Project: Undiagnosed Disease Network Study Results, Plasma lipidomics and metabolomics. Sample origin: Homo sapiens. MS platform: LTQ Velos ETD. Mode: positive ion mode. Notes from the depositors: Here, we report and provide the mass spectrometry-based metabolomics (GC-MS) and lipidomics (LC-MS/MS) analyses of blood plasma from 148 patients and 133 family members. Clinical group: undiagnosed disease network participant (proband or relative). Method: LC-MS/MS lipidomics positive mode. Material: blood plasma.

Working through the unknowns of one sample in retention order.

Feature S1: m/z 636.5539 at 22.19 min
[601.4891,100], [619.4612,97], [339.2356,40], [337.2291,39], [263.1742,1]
Composition C39H74NO5+; not identified further. A better scan would help confirm this. Much of the strong signal is not assigned to this ion.

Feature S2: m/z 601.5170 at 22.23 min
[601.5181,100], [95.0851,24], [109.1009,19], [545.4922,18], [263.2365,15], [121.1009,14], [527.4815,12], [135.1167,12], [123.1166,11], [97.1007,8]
Tentative composition C39H69O4+. Confidence 0.85.
Fragment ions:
- 95.0851 C7H11+
- 97.1007 C7H13+
- 109.1009 C8H13+
- 121.1009 C9H13+
- 123.1166 C9H15+
- 135.1167 C10H15+
- 263.2365 C18H31O+
- 527.4815 C36H63O2+ (C3H6O2 lost)
- 545.4922 C36H65O3+ (C3H4O lost)
- 601.5181 precursor

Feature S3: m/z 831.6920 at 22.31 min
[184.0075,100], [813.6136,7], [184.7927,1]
Ion C47H96N2O7P+, likely [M+H]+ of C47H95N2O7P; structure open. A better scan would help confirm this. Confidence 0.79.

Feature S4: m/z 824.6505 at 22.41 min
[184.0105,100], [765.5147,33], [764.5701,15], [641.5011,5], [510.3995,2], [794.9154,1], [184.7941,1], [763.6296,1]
Composition C48H91NO7P+; not identified further. A better scan would help confirm this. Much of the strong signal is not assigned to this ion.

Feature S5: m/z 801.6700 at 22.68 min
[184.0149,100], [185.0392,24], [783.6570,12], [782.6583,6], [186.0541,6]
Tentative composition C46H92N2O6P+. What was isolated is the M+2 isotope of that ion. Confidence 0.51.

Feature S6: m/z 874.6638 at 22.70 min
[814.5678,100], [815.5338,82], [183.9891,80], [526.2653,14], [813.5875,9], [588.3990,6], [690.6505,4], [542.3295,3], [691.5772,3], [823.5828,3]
Tentative composition C52H93NO7P+. A better scan would help confirm this. Much of the strong signal is not assigned to this ion.

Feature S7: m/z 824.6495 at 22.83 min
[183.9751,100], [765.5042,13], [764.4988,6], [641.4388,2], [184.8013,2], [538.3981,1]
Tentative composition C48H91NO7P+. A better scan would help confirm this.

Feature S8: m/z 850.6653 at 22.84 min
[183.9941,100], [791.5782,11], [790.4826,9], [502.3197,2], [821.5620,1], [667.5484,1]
Ion C50H93NO7P+, likely [M+H]+ of C50H92NO7P; structure open. A better scan would help confirm this. Confidence 0.74.

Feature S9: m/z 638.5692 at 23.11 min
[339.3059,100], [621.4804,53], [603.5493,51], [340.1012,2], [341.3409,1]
Ion C39H76NO5+, likely [M+NH4]+ of C39H72O5; structure open. Much of the strong signal is not assigned to this ion.

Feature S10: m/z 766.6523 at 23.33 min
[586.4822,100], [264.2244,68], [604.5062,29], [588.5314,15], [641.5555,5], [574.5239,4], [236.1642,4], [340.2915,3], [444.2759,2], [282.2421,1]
Ion C46H88NO7+, likely [M+H-H2O]+ of C46H89NO8; structure open. A better scan would help confirm this. Confidence 0.92.
Fragment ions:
- 604.5062 C38H68O5+•

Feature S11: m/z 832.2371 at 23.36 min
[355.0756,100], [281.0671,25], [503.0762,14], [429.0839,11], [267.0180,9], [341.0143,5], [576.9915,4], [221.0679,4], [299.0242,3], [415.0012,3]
Likely siloxane background ion. A better scan would help confirm this. Confidence 0.93.

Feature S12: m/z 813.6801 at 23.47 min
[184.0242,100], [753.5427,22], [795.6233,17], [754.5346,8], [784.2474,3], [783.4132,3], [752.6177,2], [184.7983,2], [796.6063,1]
Tentative composition C47H94N2O6P+. A better scan would help confirm this.

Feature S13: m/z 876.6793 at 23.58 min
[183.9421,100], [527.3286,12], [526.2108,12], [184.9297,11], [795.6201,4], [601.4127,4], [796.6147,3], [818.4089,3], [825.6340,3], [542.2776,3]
Tentative composition C52H95NO7P+. A better scan would help confirm this. Much of the strong signal is not assigned to this ion.

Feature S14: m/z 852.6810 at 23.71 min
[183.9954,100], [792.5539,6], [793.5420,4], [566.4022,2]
A weak lead: PC O-42:4, C50H94NO7P, [M+H]+. A better scan would help confirm this. Confidence 0.69.

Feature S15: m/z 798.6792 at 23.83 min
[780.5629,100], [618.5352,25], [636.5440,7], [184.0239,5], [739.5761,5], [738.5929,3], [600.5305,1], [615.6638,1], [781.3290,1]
Composition C47H92NO8+; not identified further. A better scan would help confirm this. Much of the strong signal is not assigned to this ion.

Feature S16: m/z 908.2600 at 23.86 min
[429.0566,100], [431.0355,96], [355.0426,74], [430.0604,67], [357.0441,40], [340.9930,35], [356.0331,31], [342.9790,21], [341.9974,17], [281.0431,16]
Likely siloxane background ion. A better scan would help confirm this. Confidence 0.93.

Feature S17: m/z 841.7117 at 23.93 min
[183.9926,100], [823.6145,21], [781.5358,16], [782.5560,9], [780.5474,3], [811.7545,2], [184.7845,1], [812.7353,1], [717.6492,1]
Likely the lipid SM 44:2;O2 (C49H97N2O6P, [M+H]+). A better scan would help confirm this. Confidence 0.71.
Fragment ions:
- 183.9926 C7H5O4P+•

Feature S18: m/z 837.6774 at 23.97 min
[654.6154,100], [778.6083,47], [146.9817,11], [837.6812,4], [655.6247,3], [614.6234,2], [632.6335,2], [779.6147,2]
Likely the lipid SM 42:1;O2 (C47H95N2O6P, [M+Na]+). Confidence 0.83.
Fragment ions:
- 146.9817 C2H5NaO4P+
- 778.6083 C44H86NNaO6P+ (C3H9N lost)
- 837.6812 precursor

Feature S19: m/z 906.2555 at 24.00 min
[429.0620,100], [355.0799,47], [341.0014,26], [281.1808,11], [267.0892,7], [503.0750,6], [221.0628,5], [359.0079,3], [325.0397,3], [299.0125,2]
Likely siloxane background ion. A better scan would help confirm this. Confidence 0.93.

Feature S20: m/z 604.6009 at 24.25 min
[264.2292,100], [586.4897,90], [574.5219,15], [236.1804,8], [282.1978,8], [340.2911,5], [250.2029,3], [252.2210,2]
Composition C40H78NO2+; not identified further. A better scan would help confirm this. Much of the strong signal is not assigned to this ion.

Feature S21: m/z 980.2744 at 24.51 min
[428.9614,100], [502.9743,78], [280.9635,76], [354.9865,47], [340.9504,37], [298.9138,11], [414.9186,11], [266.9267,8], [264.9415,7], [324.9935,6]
Ion C45H51NNaO22+, likely [M+Na]+ of C45H51NO22; structure open. A better scan would help confirm this. Confidence 0.87.
Fragment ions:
- 298.9138 C3NaO15+

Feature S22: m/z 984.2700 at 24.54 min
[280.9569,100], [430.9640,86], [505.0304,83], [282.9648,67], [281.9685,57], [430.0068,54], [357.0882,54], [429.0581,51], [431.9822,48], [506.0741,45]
Likely siloxane background ion. A better scan would help confirm this. Confidence 0.93.

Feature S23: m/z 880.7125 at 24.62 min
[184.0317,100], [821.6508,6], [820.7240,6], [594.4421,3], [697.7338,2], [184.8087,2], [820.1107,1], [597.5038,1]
A weak lead: PC O-44:4, C52H98NO7P, [M+H]+. A better scan would help confirm this. Confidence 0.70.

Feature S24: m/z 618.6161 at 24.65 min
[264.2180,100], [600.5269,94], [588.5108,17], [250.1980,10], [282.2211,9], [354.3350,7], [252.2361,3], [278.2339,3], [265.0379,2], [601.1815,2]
Composition C41H80NO2+; not identified further. A better scan would help confirm this. Much of the strong signal is not assigned to this ion.

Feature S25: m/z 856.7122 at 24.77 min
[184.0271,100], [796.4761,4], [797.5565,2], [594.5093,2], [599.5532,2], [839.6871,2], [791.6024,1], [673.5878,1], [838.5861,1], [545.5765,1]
Tentative composition C50H99NO7P+. A better scan would help confirm this. Confidence 0.79.
Fragment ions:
- 184.0271 C8H9O3P+•

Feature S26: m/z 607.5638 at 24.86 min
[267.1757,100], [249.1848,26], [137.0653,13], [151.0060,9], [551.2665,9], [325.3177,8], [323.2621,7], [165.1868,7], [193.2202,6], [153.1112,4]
Composition C39H75O4+; not identified further. A better scan would help confirm this.

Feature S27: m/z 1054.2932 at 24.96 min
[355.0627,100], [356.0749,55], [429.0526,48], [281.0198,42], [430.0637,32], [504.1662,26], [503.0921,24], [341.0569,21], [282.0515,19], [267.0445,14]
Likely siloxane background ion. A better scan would help confirm this. Confidence 0.93.

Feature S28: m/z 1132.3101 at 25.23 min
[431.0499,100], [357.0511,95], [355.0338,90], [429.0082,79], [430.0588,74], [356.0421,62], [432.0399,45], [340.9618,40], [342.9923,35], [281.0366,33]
Likely siloxane background ion. A better scan would help confirm this. Confidence 0.93.

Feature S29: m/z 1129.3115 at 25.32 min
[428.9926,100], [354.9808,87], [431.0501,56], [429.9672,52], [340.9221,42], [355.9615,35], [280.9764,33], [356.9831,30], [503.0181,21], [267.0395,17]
Likely siloxane background ion. A better scan would help confirm this. Confidence 0.93.

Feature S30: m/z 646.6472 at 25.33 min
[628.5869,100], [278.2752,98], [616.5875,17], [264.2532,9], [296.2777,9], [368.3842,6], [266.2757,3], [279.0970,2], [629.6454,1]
Composition C43H84NO2+; not identified further. A better scan would help confirm this. Much of the strong signal is not assigned to this ion.

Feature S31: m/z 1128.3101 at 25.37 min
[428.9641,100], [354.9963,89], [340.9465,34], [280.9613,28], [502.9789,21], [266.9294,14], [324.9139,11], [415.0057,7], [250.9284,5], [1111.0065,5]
Likely siloxane background ion. A better scan would help confirm this. Confidence 0.93.

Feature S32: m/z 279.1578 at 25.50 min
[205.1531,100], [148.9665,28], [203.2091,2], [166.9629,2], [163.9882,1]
Tentative composition C16H23O4+. Much of the strong signal is not assigned to this ion.

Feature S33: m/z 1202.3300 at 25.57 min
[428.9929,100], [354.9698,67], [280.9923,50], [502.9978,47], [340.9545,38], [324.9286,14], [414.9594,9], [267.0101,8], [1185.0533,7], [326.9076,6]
Likely siloxane background ion. A better scan would help confirm this. Confidence 0.93.

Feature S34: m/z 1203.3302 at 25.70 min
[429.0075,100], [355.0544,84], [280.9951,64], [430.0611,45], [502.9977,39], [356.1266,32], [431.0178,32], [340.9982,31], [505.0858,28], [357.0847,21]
Likely siloxane background ion. A better scan would help confirm this. Confidence 0.93.
